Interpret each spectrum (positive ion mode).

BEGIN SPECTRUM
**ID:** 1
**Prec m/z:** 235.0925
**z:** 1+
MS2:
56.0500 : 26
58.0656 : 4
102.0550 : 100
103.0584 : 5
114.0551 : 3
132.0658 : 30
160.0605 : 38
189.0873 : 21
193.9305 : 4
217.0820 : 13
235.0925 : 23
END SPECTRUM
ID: [M+H]+ of C8H14N2O6, probably Ethylenediaminetriacetic acid, O=C(O)CNCCN(CC(=O)O)CC(=O)O. Likely class: Carboxylic acids and derivatives. It comes off at 41 s.
Ranked candidates for C8H14N2O6 [M+H]+: Ethylenediaminetriacetic acid, O=C(O)CNCCN(CC(=O)O)CC(=O)O 0.71; none of these 0.29

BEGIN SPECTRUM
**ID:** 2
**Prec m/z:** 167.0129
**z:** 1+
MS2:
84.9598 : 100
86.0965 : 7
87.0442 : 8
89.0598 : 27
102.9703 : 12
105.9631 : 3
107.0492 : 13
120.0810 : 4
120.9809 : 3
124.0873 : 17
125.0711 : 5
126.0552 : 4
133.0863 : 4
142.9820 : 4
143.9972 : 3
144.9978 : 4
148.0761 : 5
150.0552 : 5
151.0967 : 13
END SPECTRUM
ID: Reads as inorganic or metal-containing ion. It comes off at 43 s.

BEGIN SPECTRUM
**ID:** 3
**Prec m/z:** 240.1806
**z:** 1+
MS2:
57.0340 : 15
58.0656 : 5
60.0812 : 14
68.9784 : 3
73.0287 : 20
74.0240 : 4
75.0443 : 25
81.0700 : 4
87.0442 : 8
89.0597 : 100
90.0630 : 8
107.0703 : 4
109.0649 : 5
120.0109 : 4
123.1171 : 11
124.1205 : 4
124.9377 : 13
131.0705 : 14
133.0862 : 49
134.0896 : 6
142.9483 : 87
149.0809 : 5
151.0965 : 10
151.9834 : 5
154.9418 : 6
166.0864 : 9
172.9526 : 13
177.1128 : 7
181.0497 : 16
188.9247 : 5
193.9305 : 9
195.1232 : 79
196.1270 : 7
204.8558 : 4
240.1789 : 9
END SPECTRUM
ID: [M+NH4]+ of C10H22O5, probably 3,6,9,12-Tetraoxatetradecan-1-ol, CCOCCOCCOCCOCCO. Likely class: Organooxygen compounds. A better scan would help confirm this. It comes off at 43 s.
Ranked candidates for C10H22O5 [M+NH4]+: 3,6,9,12-Tetraoxatetradecan-1-ol, CCOCCOCCOCCOCCO 0.72; none of these 0.28

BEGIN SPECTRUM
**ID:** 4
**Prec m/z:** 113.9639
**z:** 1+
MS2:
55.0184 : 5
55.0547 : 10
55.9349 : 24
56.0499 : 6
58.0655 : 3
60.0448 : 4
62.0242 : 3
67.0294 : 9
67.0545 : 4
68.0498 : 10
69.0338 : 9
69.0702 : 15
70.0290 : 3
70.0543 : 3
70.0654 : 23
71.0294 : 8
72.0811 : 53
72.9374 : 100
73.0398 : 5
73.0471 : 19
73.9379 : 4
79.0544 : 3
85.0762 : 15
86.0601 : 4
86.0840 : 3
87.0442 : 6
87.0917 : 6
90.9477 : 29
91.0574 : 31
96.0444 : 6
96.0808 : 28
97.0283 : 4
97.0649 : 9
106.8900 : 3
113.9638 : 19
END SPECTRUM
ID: Likely iron adduct ion: FeC2H4NO+. It comes off at 41 s.

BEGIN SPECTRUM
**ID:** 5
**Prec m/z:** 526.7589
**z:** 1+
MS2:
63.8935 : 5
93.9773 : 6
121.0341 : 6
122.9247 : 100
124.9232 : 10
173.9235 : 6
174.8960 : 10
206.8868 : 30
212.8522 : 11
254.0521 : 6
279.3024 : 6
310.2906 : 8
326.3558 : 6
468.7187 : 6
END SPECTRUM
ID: Reads as inorganic or metal-containing ion. It comes off at 37 s.

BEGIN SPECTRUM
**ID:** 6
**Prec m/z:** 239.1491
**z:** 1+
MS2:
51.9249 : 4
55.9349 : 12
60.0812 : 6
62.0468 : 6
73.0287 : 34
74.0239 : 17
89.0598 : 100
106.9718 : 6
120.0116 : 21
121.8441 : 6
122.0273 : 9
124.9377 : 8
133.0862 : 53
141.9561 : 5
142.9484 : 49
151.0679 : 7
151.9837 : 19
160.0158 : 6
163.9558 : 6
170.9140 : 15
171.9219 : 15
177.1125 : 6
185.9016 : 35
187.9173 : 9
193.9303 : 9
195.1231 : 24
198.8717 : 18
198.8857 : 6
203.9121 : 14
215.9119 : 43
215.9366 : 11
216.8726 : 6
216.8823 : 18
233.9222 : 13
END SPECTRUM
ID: Best ion formula, uncertain: C10H23O6+. Some main peaks are unassigned, so the spectrum may be mixed. It comes off at 39 s.

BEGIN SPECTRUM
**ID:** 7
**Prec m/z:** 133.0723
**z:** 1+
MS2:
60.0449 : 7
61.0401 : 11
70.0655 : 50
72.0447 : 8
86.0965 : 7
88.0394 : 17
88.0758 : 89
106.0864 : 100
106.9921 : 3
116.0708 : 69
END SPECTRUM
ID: Best ion formula, uncertain: C3H9N4O2+. This spectrum alone may not be enough to confirm it. Some main peaks are unassigned, so the spectrum may be mixed. It comes off at 43 s.

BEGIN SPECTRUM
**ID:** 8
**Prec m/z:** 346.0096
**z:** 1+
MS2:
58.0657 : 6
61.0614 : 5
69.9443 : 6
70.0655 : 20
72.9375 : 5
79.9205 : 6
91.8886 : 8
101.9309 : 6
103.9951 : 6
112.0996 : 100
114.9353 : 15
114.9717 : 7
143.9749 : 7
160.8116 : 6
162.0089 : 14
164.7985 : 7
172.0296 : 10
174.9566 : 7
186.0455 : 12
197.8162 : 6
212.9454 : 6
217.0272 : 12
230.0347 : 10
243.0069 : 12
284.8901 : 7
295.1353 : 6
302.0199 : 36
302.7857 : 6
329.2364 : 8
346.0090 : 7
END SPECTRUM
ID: Losses from the precursor: CO2 to 302.0199. Low-mass fragments fit 70.0655 C4H8N+, 58.0657 C3H8N+. Commonly read as 70.0655 (proline immonium), though other structures fit. It comes off at 42 s.

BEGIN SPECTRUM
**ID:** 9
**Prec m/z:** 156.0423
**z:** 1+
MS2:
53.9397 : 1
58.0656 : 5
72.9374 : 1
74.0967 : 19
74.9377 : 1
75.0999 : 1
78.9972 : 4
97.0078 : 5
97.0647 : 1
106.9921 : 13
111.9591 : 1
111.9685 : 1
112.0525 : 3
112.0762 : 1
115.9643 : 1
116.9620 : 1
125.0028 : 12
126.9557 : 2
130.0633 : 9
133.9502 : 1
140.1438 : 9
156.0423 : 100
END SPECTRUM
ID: Losses from the precursor: CO2 to 112.0525, H3PO4 to 58.0656. Low-mass fragments fit 58.0656 C3H8N+. It comes off at 35 s.

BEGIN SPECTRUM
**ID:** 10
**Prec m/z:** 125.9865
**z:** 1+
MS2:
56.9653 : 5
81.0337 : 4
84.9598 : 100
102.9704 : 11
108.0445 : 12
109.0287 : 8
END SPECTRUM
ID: Likely calcium adduct ion: CaC3H4NO2+. It comes off at 38 s.

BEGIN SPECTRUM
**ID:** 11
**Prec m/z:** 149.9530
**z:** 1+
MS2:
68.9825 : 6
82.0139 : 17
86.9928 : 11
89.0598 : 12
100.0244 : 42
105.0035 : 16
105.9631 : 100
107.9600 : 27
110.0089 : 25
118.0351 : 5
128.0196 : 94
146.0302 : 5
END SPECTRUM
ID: Losses from the precursor: CO2 to 105.9631. It comes off at 35 s.

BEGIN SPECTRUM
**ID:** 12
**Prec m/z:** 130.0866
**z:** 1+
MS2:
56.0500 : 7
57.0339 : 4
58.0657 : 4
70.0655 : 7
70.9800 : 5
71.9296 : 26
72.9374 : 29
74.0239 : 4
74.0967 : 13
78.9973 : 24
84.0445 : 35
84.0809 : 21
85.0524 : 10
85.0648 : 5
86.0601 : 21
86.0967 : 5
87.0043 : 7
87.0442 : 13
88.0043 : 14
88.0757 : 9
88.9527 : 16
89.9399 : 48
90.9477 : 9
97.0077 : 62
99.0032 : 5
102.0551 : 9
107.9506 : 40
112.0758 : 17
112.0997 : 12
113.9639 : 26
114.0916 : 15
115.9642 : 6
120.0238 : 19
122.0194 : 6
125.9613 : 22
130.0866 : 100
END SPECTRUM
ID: Likely formula C6H11NO2 ([M+H]+, ion C6H12NO2+). Some main peaks are unassigned, so the spectrum may be mixed. It comes off at 37 s.

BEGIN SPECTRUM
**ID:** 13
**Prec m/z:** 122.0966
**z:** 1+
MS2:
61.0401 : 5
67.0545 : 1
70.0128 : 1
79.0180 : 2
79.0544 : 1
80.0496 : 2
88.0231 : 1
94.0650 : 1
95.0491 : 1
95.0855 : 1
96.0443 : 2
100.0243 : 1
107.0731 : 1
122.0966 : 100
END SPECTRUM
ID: Best ion formula, uncertain: C8H12N+. A better scan would help confirm this. It comes off at 43 s.

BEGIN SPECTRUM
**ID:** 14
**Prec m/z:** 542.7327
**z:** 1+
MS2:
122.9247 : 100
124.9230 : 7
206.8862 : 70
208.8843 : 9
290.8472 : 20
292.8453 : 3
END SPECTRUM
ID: Reads as inorganic or metal-containing ion. A better scan would help confirm this. It comes off at 37 s.

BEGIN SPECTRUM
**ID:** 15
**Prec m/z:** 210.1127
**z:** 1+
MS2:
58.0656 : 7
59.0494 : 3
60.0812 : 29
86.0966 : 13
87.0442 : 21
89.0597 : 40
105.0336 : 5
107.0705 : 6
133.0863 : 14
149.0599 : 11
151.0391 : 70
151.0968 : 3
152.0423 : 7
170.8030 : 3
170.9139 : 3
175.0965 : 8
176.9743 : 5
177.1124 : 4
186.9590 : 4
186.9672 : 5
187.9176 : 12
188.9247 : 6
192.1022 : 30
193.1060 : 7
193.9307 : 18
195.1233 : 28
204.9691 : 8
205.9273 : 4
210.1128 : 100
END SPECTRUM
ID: Best ion formula, uncertain: C11H16NO3+. It comes off at 43 s.

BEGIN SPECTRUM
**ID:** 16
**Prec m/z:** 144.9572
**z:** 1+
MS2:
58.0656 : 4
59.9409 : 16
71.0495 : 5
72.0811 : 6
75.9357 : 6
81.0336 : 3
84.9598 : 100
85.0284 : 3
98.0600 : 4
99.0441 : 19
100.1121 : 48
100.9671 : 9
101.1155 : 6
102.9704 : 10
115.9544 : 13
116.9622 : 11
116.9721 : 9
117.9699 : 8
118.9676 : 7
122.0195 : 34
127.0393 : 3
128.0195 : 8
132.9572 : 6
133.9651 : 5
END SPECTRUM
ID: Reads as inorganic or metal-containing ion. It comes off at 36 s.

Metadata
Acquired on: Q Exactive
Study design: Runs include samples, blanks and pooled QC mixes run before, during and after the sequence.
Project: Laboratory UC Berkeley Metabolomics
Keywords: metabolomics, LC/MS
Repository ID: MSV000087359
